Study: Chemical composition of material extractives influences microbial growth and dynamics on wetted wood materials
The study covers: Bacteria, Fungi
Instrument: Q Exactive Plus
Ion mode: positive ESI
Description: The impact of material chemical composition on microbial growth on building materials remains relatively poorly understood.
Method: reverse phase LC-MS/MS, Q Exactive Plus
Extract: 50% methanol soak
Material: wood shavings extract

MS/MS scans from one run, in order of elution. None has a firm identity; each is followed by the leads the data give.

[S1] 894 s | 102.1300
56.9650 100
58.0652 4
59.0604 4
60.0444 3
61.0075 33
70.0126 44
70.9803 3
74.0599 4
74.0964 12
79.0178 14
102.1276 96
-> Ion C6H16N+, likely [M+H]+ of C6H15N; structure open. Much of the strong signal is not assigned to this ion.

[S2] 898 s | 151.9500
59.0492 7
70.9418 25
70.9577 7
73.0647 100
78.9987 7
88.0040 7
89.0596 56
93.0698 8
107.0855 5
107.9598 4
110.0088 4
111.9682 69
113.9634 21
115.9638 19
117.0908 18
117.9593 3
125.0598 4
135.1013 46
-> Unassigned.

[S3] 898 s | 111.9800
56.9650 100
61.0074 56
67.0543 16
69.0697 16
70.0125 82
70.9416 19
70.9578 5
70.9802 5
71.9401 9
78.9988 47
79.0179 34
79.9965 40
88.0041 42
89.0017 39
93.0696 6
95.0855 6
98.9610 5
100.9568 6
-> No confident match or formula.

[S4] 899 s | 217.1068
55.0545 5 C4H7+
72.9370 13
83.0490 26 C5H7O+
90.9473 6
101.0596 13 C5H9O2+
111.0438 47 C6H7O2+
113.9636 3
128.9506 18
130.9785 6
132.9942 6
155.0699 100 C8H11O3+ loss of C2H6O2
157.9658 11
158.9735 6
173.0806 82 C8H13O4+ loss of C2H4O
174.0840 3
176.9842 7
199.0962 11 C10H15O4+ loss of H2O
217.1061 69 C10H17O5+ (precursor)
-> [M+H]+ of C10H16O5; best candidate, uncertain: Lactone G (AA-DEG), O=C1CCCCC(=O)OCCOCCO1. (p = 0.60).
Ranked candidates for C10H16O5 [M+H]+: Lactone G (AA-DEG), O=C1CCCCC(=O)OCCOCCO1 (0.60); other (0.40)
